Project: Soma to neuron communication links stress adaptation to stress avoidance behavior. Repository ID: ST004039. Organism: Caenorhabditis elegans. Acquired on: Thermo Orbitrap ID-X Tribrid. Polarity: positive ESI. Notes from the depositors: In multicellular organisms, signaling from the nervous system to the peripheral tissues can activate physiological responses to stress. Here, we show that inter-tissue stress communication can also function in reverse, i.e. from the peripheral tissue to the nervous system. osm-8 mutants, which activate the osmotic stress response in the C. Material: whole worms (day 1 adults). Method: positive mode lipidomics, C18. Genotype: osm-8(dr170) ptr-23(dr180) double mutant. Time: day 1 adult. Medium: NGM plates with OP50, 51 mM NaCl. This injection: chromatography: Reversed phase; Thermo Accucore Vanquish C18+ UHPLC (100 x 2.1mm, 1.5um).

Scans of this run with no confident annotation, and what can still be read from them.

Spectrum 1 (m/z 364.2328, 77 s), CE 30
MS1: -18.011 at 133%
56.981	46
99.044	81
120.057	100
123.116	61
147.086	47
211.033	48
Tentative composition C17H34NO7+. This ion alone may not settle the call.
Fragment ions: 99.044 C5H7O2+; 120.057 C8H8O+•; 123.116 C9H15+

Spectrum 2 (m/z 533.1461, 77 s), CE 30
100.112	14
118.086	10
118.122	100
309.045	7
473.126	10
Low-mass fragments fit 118.122 C6H16NO+, 118.086 C5H12NO2+, 100.112 C6H14N+. The spectrum may be mixed.

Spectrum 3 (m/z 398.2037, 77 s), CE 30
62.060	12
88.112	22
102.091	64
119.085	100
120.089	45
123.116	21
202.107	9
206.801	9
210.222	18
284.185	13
The ion is C24H29O5+. What was isolated is the M+1 isotope of that ion. The spectrum may be mixed.

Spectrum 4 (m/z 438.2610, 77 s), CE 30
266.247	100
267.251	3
Tentative composition C22H41KNO5+. This ion alone may not settle the call. The spectrum may be mixed.
Fragment ions: 266.247 C17H32NO+

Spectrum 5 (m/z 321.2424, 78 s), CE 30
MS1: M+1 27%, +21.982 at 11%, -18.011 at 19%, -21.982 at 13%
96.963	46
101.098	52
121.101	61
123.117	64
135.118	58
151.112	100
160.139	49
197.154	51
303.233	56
A weak lead: FA 20:4;O, C20H32O3, [M+H]+.
Fragment ions: 121.101 C9H13+; 123.117 C9H15+; 135.118 C10H15+; 151.112 C10H15O+

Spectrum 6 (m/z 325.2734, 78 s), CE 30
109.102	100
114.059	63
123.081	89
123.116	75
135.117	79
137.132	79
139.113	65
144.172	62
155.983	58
Tentative composition C20H37O3+. The spectrum may be mixed.
Chance of each structure for C20H36O3 [M+H]+: 10% CC(=CCCC(C)CCOC1CCCCO1)CCC1OC1(C)C; 6% 3,7,11,15-tetramethylhexadeca-2,10,14-triene-1,7,12-triol, CC(C)=CCC(O)C(C)=CCCC(C)(O)CCCC(C)=CCO; 4% 3,7,11,15-tetramethylhexadeca-2,10,14-triene-1,7,13-triol, CC(C)=CC(O)CC(C)=CCCC(C)(O)CCCC(C)=CCO; 80% not listed
Fragment ions: 109.102 C8H13+; 123.081 C8H11O+; 123.116 C9H15+; 135.117 C10H15+; 137.132 C10H17+

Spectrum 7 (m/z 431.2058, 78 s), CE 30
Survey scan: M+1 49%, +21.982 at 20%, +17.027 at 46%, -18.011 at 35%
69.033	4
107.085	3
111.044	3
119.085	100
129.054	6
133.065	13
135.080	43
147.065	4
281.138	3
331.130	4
Tentative composition C24H31O7+.
Fragment ions: 69.033 C4H5O+; 119.085 C9H11+; 129.054 C6H9O3+; 133.065 C9H9O+; 135.080 C9H11O+

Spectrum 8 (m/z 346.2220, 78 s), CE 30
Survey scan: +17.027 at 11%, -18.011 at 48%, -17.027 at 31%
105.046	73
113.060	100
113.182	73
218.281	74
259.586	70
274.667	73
Tentative composition C17H32NO6+. A better scan would help confirm this. Much of the strong signal is not assigned to this ion.

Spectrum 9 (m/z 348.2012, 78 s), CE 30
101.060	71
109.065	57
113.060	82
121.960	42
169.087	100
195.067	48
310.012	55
Tentative composition C16H30NO7+. A better scan would help confirm this. The spectrum may be mixed.

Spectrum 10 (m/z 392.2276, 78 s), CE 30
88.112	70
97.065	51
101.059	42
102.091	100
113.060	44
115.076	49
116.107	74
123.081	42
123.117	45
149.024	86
Tentative composition C18H34NO8+. The spectrum may be mixed.
Fragment ions: 88.112 C5H14N+; 97.065 C6H9O+; 101.059 C5H9O2+; 102.091 C5H12NO+; 113.060 C6H9O2+; 115.076 C6H11O2+; 116.107 C6H14NO+; 123.081 C8H11O+; 123.117 C9H15+; 149.024 C8H5O3+

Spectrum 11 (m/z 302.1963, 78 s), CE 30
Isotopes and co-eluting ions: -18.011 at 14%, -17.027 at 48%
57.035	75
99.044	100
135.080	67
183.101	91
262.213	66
Tentative composition C15H28NO5+.
Fragment ions: 99.044 C5H7O2+; 135.080 C9H11O+; 183.101 C10H15O3+

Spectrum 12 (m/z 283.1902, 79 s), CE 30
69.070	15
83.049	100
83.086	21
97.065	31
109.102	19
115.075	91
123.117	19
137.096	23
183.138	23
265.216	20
Tentative composition C16H27O4+. The spectrum may be mixed.
Fragment ions: 69.070 C5H9+; 83.049 C5H7O+; 83.086 C6H11+; 97.065 C6H9O+; 109.102 C8H13+; 115.075 C6H11O2+; 123.117 C9H15+; 137.096 C9H13O+; 183.138 C11H19O2+

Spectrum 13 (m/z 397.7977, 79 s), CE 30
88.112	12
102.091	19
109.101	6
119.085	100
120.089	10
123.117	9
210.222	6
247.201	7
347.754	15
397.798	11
Low-mass fragments fit 123.117 C9H15+, 119.085 C9H11+, 109.101 C8H13+, 102.091 C5H12NO+, 88.112 C5H14N+. The spectrum may be mixed.

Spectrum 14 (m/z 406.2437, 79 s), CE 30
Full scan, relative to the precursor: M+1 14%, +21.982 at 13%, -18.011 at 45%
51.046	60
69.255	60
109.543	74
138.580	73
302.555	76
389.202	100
Tentative composition C19H36NO8+. A better scan would help confirm this. Much of the strong signal is not assigned to this ion.

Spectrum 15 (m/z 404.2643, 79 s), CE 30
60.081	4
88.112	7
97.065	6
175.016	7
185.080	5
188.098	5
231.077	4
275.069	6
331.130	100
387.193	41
Tentative composition C20H38NO7+. A better scan would help confirm this. Much of the strong signal is not assigned to this ion. The spectrum may be mixed.

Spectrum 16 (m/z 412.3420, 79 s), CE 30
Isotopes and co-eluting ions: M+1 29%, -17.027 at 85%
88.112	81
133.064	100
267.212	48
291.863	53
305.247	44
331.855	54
Tentative composition C24H46NO4+. A better scan would help confirm this. Much of the strong signal is not assigned to this ion.

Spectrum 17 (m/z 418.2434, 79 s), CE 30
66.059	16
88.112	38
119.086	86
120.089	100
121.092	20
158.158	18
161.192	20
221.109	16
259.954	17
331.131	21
Low-mass fragments fit 119.086 C9H11+, 88.112 C5H14N+. The spectrum may be mixed.

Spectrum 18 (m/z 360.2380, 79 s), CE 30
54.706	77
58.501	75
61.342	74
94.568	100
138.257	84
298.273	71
Tentative composition C18H34NO6+. A better scan would help confirm this. Much of the strong signal is not assigned to this ion. The spectrum may be mixed.

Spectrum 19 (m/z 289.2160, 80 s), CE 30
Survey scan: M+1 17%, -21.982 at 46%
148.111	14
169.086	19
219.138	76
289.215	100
Tentative composition C19H29O2+.
Fragment ions: 219.138 C14H19O2+ loss of C5H10; 289.215 C19H29O2+ precursor

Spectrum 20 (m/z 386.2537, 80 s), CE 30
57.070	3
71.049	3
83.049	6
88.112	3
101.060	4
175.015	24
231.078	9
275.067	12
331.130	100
Tentative composition C20H36NO6+. This ion alone may not settle the call. Much of the strong signal is not assigned to this ion. The spectrum may be mixed.

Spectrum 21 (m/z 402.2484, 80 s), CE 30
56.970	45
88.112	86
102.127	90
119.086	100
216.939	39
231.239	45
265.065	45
Tentative composition C20H36NO7+. This ion alone may not settle the call. The spectrum may be mixed.
Fragment ions: 88.112 C5H14N+; 102.127 C6H16N+; 119.086 C9H11+

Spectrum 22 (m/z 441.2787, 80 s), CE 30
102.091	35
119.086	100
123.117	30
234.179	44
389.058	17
Low-mass fragments fit 119.086 C9H11+, 102.091 C5H12NO+. The spectrum may be mixed.

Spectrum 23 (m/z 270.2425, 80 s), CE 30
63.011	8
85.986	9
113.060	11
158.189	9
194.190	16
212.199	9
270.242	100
The ion is C16H32NO2+. A better scan would help confirm this. The spectrum may be mixed.
Fragment ions: 113.060 C6H9O2+; 158.189 C10H24N+; 194.190 C13H24N+ loss of C3H8O2; 270.242 C16H32NO2+ precursor

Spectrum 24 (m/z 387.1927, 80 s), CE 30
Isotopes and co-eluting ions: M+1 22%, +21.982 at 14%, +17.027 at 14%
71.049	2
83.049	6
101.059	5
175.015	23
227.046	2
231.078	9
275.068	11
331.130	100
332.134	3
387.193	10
Tentative composition C21H27N2O5+. A better scan would help confirm this.

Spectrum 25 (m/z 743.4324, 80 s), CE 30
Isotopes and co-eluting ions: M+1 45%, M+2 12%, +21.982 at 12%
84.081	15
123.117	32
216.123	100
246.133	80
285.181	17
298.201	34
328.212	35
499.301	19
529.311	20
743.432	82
Low-mass fragments fit 123.117 C9H15+, 84.081 C5H10N+.

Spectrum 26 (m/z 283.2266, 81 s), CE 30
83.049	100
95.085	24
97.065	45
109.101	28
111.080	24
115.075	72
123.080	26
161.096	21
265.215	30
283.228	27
Tentative composition C17H31O3+. The spectrum may be mixed.
Fragment ions: 83.049 C5H7O+; 95.085 C7H11+; 97.065 C6H9O+; 109.101 C8H13+; 111.080 C7H11O+; 115.075 C6H11O2+; 123.080 C8H11O+; 265.215 C17H29O2+ loss of H2O; 283.228 C17H31O3+ precursor

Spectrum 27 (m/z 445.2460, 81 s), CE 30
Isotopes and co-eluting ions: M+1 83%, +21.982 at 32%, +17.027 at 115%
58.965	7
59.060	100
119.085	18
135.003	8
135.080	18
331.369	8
Low-mass fragments fit 135.080 C9H11O+, 119.085 C9H11+, 59.060 C2H7N2+.

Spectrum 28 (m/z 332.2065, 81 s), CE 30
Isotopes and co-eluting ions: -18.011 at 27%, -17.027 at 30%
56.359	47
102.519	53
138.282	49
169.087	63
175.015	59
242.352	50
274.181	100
Tentative composition C16H30NO6+. A better scan would help confirm this. Much of the strong signal is not assigned to this ion.

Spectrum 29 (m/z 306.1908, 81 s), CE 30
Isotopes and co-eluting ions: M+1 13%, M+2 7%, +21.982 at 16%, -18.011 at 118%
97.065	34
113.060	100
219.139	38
Tentative composition C14H28NO6+.
Chance of each structure for C14H24O6 [M+NH4]+: 15% C=COCCOCCOCCOCCOC(=O)C(=C)C; 85% not listed
Fragment ions: 97.065 C6H9O+; 113.060 C6H9O2+

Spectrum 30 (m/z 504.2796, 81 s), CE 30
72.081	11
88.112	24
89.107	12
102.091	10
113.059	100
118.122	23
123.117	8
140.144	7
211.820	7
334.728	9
Low-mass fragments fit 123.117 C9H15+, 118.122 C6H16NO+, 113.059 C6H9O2+, 102.091 C5H12NO+, 89.107 C4H13N2+, 88.112 C5H14N+, 72.081 C4H10N+. The spectrum may be mixed.

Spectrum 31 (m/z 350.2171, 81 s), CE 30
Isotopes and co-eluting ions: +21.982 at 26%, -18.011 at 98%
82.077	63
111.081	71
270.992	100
Tentative composition C16H32NO7+. A better scan would help confirm this.
Fragment ions: 111.081 C7H11O+

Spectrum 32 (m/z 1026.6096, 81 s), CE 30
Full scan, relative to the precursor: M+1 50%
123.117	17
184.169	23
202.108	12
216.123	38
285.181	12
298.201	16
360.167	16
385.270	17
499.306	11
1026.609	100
Low-mass fragments fit 123.117 C9H15+.

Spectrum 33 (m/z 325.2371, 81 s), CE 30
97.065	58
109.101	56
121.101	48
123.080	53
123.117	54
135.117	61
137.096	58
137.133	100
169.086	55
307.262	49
Tentative composition C19H33O4+. The spectrum may be mixed.
Chance of each structure for C19H32O4 [M+H]+: 17% CC1=C(CCC2(C)CCC(C(C)C(=O)O)OO2)C(C)(C)CCC1; 5% Cyclonerodiol A, CC(=O)OC1(C)CCC(C(C)(CCC=C(C)C)OC(C)=O)C1C; 3% C=CC(C)(CCC1C(C)(C)CCCC1(C)OC(C)=O)OC(C)=O; 75% not listed
Fragment ions: 97.065 C6H9O+; 109.101 C8H13+; 121.101 C9H13+; 123.080 C8H11O+; 123.117 C9H15+; 135.117 C10H15+; 137.096 C9H13O+; 137.133 C10H17+; 169.086 C9H13O3+

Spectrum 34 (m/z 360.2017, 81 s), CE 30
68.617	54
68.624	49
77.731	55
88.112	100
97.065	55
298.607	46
Tentative composition C17H30NO7+. A better scan would help confirm this. Much of the strong signal is not assigned to this ion. The spectrum may be mixed.
